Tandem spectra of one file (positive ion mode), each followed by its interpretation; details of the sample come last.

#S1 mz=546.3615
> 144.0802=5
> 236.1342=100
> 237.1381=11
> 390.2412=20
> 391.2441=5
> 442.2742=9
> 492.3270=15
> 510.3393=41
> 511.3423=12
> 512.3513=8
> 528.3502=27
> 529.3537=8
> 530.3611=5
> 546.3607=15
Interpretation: Losses from the precursor: H2O to 528.3502, 2 H2O to 510.3393, 3 H2O to 492.3270. Low-mass fragments fit 144.0802 C10H10N+. RT 211 s.

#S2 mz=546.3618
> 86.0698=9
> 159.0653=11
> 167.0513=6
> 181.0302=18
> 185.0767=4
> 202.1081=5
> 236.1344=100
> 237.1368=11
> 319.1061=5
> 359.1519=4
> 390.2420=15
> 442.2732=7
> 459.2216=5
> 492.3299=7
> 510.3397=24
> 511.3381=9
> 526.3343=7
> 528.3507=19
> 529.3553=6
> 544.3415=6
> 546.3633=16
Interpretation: Losses from the precursor: H2O to 528.3507, 2 H2O to 510.3397. RT 213 s.

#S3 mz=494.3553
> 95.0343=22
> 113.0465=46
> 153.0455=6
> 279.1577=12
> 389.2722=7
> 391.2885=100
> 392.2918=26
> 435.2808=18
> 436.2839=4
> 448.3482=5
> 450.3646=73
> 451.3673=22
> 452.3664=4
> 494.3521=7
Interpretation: Losses from the precursor: CO2 to 450.3646, C3H9N to 435.2808. RT 217 s.

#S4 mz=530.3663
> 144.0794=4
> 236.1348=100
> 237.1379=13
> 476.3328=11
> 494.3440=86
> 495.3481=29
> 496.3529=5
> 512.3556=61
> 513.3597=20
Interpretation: Losses from the precursor: H2O to 512.3556, 2 H2O to 494.3440, 3 H2O to 476.3328. RT 225 s.

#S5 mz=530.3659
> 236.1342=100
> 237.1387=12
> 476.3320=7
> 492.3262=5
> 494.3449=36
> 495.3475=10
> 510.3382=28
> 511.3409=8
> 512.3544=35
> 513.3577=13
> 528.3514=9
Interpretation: Losses from the precursor: H2O to 512.3544, 2 H2O to 494.3449. RT 226 s.

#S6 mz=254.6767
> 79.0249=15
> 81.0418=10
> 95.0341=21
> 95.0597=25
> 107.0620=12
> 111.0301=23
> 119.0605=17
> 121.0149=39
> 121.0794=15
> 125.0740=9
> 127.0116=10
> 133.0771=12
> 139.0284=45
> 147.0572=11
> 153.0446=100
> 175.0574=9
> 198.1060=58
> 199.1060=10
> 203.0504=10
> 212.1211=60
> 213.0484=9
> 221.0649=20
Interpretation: No confident match or formula. RT 234 s.

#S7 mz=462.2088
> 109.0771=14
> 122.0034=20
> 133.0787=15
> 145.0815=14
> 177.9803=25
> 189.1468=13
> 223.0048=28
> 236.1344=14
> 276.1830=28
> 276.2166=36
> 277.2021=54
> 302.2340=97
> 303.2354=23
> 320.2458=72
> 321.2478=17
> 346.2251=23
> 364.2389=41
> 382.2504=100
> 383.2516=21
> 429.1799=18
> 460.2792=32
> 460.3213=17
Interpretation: Losses from the precursor: SO3 to 382.2504. RT 240 s.

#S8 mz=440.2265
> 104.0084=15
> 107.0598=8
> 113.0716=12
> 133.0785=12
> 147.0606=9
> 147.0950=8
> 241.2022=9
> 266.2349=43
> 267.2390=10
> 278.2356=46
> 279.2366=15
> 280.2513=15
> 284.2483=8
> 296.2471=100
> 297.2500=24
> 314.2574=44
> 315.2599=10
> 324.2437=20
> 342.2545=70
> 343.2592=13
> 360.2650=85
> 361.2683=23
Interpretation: Low-mass fragments fit 113.0716 C5H9N2O+, 107.0598 C6H7N2+. RT 241 s.

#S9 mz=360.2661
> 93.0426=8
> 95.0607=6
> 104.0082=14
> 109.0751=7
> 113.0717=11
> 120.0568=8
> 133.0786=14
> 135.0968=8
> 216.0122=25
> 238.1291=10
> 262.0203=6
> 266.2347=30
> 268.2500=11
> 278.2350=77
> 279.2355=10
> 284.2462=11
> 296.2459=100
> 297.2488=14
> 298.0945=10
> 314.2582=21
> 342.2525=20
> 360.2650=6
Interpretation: Tentative composition C21H34N3O2+. A better scan would help confirm this. RT 242 s.
Peaks: 360.2650 C21H34N3O2+ (precursor); 342.2525 C21H32N3O+ (H2O lost); 314.2582 C20H32N3+ (CH2O2 lost); 278.2350 C17H30N2O+•; 113.0717 C5H9N2O+; 109.0751 C6H9N2+; 95.0607 C5H7N2+
Structure candidates for C21H33N3O2 [M+H]+, most likely first: eptastigmine, CCCCCCCNC(=O)Oc1ccc2c(c1)C1(C)CCN(C)C1N2C: 0.20; not listed: 0.80

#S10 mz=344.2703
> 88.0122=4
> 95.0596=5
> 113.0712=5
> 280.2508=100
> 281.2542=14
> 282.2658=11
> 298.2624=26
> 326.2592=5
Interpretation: Tentative formulas, best first: C21H34N3O+ (46% of fragment height). The first would be C21H33N3O as [M+H]+. Under C21H34N3O+: main product ions: 326.2592 C21H32N3+, 113.0712 C5H9N2O+, 95.0596 C5H7N2+. RT 246 s.

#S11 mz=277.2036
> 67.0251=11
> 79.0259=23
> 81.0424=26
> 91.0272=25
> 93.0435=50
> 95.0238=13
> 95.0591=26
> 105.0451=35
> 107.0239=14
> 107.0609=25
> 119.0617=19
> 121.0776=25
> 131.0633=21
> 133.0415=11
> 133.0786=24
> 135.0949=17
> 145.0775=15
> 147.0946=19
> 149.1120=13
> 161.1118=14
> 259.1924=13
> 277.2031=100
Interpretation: Losses from the precursor: H2O to 259.1924. Low-mass fragments fit 105.0451 C6H5N2+, 95.0238 C4H3N2O+. RT 248 s.

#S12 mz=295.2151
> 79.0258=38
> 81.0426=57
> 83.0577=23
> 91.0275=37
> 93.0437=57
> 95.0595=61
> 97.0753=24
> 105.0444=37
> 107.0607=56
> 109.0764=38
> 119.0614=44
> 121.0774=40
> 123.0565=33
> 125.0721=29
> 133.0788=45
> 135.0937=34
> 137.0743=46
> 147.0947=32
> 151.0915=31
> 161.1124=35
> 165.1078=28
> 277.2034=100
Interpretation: Losses from the precursor: H2O to 277.2034. Low-mass fragments fit 109.0764 C6H9N2+, 107.0607 C6H7N2+, 105.0444 C6H5N2+, 97.0753 C5H9N2+, 95.0595 C5H7N2+. RT 250 s.

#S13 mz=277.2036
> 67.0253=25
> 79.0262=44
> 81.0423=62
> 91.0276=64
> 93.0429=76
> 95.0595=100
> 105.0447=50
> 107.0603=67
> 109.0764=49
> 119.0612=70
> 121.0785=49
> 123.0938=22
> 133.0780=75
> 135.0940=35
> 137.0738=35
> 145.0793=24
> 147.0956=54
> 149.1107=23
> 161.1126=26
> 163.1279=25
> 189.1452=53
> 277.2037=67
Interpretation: Low-mass fragments fit 109.0764 C6H9N2+, 107.0603 C6H7N2+, 105.0447 C6H5N2+. RT 250 s.

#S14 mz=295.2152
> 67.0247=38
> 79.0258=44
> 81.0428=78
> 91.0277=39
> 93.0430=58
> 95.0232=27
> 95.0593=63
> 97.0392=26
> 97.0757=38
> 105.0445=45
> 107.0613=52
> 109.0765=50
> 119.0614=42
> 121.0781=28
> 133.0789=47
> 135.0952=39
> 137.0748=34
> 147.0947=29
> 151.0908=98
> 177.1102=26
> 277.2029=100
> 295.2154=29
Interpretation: Losses from the precursor: H2O to 277.2029. Low-mass fragments fit 109.0765 C6H9N2+, 105.0445 C6H5N2+, 97.0757 C5H9N2+, 95.0232 C4H3N2O+. RT 251 s.

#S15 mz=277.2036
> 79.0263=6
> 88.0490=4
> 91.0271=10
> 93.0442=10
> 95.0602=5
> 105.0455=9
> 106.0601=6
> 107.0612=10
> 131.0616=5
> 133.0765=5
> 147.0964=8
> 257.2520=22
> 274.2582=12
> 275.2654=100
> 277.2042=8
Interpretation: Low-mass fragments fit 133.0765 C8H9N2+, 95.0602 C5H7N2+, 93.0442 C5H5N2+. RT 252 s.

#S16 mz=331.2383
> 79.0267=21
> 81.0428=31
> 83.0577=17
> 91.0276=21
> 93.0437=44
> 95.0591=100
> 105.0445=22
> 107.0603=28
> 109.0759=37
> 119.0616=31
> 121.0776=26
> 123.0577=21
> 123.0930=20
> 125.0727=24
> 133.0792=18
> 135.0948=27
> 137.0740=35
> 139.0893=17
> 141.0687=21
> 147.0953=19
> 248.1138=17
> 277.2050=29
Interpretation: Losses from the precursor: 3 H2O to 277.2050. Low-mass fragments fit 109.0759 C6H9N2+, 107.0603 C6H7N2+, 105.0445 C6H5N2+. RT 252 s.

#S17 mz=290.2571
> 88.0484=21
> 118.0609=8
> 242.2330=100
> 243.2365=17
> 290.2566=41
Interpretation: No annotation. RT 254 s.

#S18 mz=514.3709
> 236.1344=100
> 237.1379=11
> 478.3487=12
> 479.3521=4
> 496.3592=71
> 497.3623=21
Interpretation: Losses from the precursor: H2O to 496.3592, 2 H2O to 478.3487. RT 256 s.

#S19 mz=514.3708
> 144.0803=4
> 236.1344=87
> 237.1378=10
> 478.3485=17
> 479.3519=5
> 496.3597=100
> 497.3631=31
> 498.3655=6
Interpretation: Losses from the precursor: H2O to 496.3597, 2 H2O to 478.3485. RT 259 s.

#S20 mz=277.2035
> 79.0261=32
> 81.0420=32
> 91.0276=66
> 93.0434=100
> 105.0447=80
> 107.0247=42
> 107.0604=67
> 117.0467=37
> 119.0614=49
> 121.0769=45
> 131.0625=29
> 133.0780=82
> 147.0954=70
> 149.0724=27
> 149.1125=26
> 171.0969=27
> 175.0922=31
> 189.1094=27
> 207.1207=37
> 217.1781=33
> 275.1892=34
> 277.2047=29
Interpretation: Low-mass fragments fit 107.0604 C6H7N2+, 105.0447 C6H5N2+. RT 260 s.

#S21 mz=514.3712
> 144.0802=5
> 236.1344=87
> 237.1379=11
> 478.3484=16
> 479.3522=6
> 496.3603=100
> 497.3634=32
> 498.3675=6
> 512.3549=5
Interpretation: Losses from the precursor: H2O to 496.3603, 2 H2O to 478.3484. RT 261 s.

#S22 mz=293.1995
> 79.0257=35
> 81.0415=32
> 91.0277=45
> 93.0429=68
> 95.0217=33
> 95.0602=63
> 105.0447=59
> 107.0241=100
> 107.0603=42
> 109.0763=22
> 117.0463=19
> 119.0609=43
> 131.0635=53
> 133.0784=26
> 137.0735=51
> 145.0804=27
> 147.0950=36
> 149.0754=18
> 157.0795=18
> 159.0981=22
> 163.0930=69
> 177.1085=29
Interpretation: Low-mass fragments fit 109.0763 C6H9N2+, 107.0603 C6H7N2+, 105.0447 C6H5N2+, 95.0602 C5H7N2+. RT 262 s.

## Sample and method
Study organism: Several mushrooms species
Acquired on: impact HD
Setting: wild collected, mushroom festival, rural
Material: mushroom fruiting body tissue
Extract: methanol
Title: Mount Pisgah Mushrooms 2019 Samples
MassIVE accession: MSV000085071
